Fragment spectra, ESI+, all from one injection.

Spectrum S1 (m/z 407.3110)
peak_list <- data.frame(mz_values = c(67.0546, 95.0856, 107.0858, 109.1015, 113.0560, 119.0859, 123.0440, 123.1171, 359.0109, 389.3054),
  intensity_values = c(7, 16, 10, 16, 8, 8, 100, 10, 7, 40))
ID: By mass alone: 123.1171 C9H15+, 123.0440 C7H7O2+, 119.0859 C9H11+, 109.1015 C8H13+, 107.0858 C8H11+, 95.0856 C7H11+, 67.0546 C5H7+. No confident formula. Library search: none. RT 7.5 min.

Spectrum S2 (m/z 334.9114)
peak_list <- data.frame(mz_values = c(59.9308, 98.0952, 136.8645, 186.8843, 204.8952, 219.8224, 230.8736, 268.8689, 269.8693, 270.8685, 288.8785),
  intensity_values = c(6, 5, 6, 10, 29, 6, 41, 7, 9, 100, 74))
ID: Reads as inorganic or metal-containing ion. Estimated probability 0.80. RT 11.9 min.

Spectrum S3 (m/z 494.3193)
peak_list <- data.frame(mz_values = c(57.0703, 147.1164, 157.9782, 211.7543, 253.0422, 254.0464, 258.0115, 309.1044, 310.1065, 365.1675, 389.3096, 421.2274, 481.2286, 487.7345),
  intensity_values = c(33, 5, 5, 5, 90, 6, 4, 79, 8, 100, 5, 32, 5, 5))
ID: By mass alone: 147.1164 C11H15+, 57.0703 C4H9+. Candidate ion formulas, none certain: C30H44N3OS+ (score 0.10, explains 71%). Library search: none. RT 9.4 min.

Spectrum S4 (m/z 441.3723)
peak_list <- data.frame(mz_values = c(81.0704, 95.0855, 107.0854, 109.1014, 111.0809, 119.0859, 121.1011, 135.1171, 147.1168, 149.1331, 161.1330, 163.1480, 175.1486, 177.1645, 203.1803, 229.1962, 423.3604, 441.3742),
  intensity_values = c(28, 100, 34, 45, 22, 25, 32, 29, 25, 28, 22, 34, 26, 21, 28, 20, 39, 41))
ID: Ion C30H49O2+, likely [M+H]+ of C30H48O2; structure open. Likely class: Prenol lipids. Estimated probability 0.82. RT 7.1 min.
Peak assignments: 441.3742 C30H49O2+ (precursor) | 423.3604 C30H47O+ loss of H2O | 203.1803 C15H23+ | 177.1645 C13H21+ | 175.1486 C13H19+ | 163.1480 C12H19+ | 161.1330 C12H17+ | 149.1331 C11H17+ | 147.1168 C11H15+ | 135.1171 C10H15+ | 121.1011 C9H13+ | 119.0859 C9H11+ | 111.0809 C7H11O+ | 109.1014 C8H13+ | 107.0854 C8H11+ | 95.0855 C7H11+ | 81.0704 C6H9+
Candidates, with the chance of each: Soyaspongenol C, CC1(C)C=CC2(C)CCC3(C)C(=CCC4C5(C)CCC(O)C(C)(CO)C5CCC43C)C2C1 as [M+H]+ (29%) | soyasapogenol B, CC1(C)CC(O)C2(C)CCC3(C)C(=CCC4C5(C)CCC(O)C(C)(CO)C5CCC43C)C2C1 as [M+H-H2O]+ (8%) | CC1C(=O)CCC2C1(C)CCC1C2(C)CCC2(C)C3CC(C)(CO)CCC3(CO)CCC12C as [M+H-H2O]+ (3%) | none of these (60%)

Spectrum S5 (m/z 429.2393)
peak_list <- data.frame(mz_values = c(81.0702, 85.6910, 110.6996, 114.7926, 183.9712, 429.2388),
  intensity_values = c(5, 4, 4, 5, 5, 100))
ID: Ion formula probably C24H38KO4+. This ion alone may not settle the call. RT 5.4 min.

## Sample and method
Source: Rattus
Acquired on: Q Exactive
Preparation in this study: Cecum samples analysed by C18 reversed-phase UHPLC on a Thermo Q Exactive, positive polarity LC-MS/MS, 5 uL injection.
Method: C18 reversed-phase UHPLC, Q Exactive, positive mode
Material: cecum
Title: SEED - Rat Cecum
Repository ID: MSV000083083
